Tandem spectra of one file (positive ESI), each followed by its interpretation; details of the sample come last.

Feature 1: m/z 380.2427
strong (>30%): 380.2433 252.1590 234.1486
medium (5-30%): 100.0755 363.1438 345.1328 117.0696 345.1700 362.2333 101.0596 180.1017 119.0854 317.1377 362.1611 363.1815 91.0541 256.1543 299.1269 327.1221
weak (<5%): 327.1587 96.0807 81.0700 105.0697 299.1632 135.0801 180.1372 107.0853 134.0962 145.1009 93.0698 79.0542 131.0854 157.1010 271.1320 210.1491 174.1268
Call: Ion C21H34NO5+, likely [M+H]+ of C21H33NO5; structure open. (p = 0.76). Elutes at 5.2 min.
Peak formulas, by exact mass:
- 79.0542 = C6H7+
- 81.0700 = C6H9+
- 91.0541 = C7H7+
- 93.0698 = C7H9+
- 96.0807 = C6H10N+
- 100.0755 = C5H10NO+
- 101.0596 = C5H9O2+
- 105.0697 = C8H9+
- 107.0853 = C8H11+
- 117.0696 = C9H9+
- 119.0854 = C9H11+
- 131.0854 = C10H11+
- 134.0962 = C9H12N+
- 135.0801 = C9H11O+
- 145.1009 = C11H13+
- 157.1010 = C12H13+
- 174.1268 = C12H16N+
- 180.1017 = C10H14NO2+
- 180.1372 = C11H18NO+
- 210.1491 = C12H20NO2+
- 234.1486 = C14H20NO2+
- 252.1590 = C14H22NO3+
- 256.1543 = C13H22NO4+
- 299.1632 = C19H23O3+ (loss of C2H11NO2)
- 362.2333 = C21H32NO4+ (loss of H2O)
- 380.2433 = precursor

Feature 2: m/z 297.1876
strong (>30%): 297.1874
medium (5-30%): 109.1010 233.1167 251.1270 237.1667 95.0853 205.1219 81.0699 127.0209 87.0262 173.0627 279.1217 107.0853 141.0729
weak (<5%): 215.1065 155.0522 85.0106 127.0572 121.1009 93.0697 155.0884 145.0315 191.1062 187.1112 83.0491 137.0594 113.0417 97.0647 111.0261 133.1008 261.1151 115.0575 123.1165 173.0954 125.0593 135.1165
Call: Precursor loses C2H4O2 to 237.1667. By mass alone: 135.1165 C10H15+, 133.1008 C10H13+, 123.1165 C9H15+, 121.1009 C9H13+, 109.1010 C8H13+, 107.0853 C8H11+, 97.0647 C6H9O+, 95.0853 C7H11+, 93.0697 C7H9+, 83.0491 C5H7O+, 81.0699 C6H9+. Elutes at 5.3 min.

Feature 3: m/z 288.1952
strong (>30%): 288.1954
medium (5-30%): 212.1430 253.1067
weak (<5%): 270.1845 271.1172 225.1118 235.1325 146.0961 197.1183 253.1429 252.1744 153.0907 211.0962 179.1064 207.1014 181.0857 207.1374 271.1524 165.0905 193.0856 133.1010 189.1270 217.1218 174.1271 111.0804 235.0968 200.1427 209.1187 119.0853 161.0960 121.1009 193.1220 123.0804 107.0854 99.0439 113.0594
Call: Best ion formula, uncertain: C18H26NO2+. (p = 0.88). Elutes at 5.3 min.
Peak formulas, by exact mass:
- 99.0439 = C5H7O2+
- 107.0854 = C8H11+
- 111.0804 = C7H11O+
- 113.0594 = C6H9O2+
- 119.0853 = C9H11+
- 121.1009 = C9H13+
- 123.0804 = C8H11O+
- 133.1010 = C10H13+
- 146.0961 = C10H12N+
- 153.0907 = C9H13O2+
- 161.0960 = C11H13O+
- 165.0905 = C10H13O2+
- 174.1271 = C12H16N+
- 179.1064 = C11H15O2+
- 189.1270 = C13H17O+ (loss of C5H9NO)
- 193.1220 = C12H17O2+ (loss of C6H9N)
- 200.1427 = C14H18N+ (loss of C4H8O2)
- 207.1374 = C13H19O2+ (loss of C5H7N)
- 212.1430 = C15H18N+ (loss of C3H8O2)
- 217.1218 = C14H17O2+ (loss of C4H9N)
- 252.1744 = C18H22N+ (loss of 2 H2O)
- 270.1845 = C18H24NO+ (loss of H2O)
- 288.1954 = precursor

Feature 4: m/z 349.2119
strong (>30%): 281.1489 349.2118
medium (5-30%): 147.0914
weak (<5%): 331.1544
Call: Best ion formula, uncertain: C19H29N2O4+. (p = 0.58). Elutes at 5.3 min.
Peak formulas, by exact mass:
- 147.0914 = C9H11N2+
- 281.1489 = C14H21N2O4+ (loss of C5H8)
- 349.2118 = precursor

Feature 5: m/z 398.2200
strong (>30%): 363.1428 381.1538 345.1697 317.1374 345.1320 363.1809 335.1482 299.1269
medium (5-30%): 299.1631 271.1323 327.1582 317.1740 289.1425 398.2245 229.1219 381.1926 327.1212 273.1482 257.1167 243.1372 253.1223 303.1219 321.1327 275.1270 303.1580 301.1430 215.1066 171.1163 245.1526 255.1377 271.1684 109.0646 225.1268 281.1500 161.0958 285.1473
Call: Precursor loses NH3 to 381.1926. By mass alone: 171.1163 C13H15+, 109.0646 C7H9O+. Elutes at 5.3 min.

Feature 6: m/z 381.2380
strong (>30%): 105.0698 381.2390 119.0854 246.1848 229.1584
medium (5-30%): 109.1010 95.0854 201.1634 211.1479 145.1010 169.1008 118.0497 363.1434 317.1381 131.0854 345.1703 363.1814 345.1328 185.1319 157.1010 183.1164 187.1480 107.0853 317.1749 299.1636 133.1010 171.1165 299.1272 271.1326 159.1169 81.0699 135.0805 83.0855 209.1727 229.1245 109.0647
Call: By mass alone: 171.1165 C13H15+, 169.1008 C13H13+, 159.1169 C12H15+, 157.1010 C12H13+, 145.1010 C11H13+, 135.0805 C9H11O+, 133.1010 C10H13+, 131.0854 C10H11+, 119.0854 C9H11+, 118.0497 C4H8NO3+, 109.1010 C8H13+, 109.0647 C7H9O+, 107.0853 C8H11+, 105.0698 C8H9+, 95.0854 C7H11+, 83.0855 C6H11+, 81.0699 C6H9+. Tentative formulas, best first: C20H33N2O5+ 0.24. Elutes at 5.3 min.

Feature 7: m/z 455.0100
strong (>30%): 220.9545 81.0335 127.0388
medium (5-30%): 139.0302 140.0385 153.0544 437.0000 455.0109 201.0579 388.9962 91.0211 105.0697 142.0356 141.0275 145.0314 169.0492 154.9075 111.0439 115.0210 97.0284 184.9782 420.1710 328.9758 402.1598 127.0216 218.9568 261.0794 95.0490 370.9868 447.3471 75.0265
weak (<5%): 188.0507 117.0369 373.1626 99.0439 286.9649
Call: Precursor loses H2O to 437.0000. By mass alone: 153.0544 C8H9O3+, 127.0388 C6H7O3+, 111.0439 C6H7O2+, 105.0697 C8H9+, 97.0284 C5H5O2+, 95.0490 C6H7O+, 81.0335 C5H5O+. Tentative formulas, best first: C14H11F3N2O10P+ 0.21; C15H11ClF3N2O9+ 0.21. Elutes at 5.3 min.

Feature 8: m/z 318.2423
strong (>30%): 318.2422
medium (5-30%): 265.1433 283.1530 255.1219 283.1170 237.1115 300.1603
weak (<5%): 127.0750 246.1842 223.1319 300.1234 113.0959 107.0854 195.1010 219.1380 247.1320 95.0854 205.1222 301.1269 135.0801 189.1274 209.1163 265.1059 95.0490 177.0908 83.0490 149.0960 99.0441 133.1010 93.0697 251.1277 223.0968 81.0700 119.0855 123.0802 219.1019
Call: Ion formula C20H32NO2+; adduct and structure open. A better scan would help confirm this. (p = 0.94). Elutes at 5.4 min.
Peak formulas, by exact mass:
- 81.0700 = C6H9+
- 83.0490 = C5H7O+
- 93.0697 = C7H9+
- 95.0490 = C6H7O+
- 95.0854 = C7H11+
- 99.0441 = C5H7O2+
- 107.0854 = C8H11+
- 113.0959 = C7H13O+
- 119.0855 = C9H11+
- 123.0802 = C8H11O+
- 127.0750 = C7H11O2+
- 133.1010 = C10H13+
- 135.0801 = C9H11O+
- 149.0960 = C10H13O+
- 177.0908 = C11H13O2+
- 189.1274 = C13H17O+
- 205.1222 = C13H17O2+
- 219.1380 = C14H19O2+ (loss of C6H13N)
- 246.1842 = C16H24NO+ (loss of C4H8O)
- 318.2422 = precursor
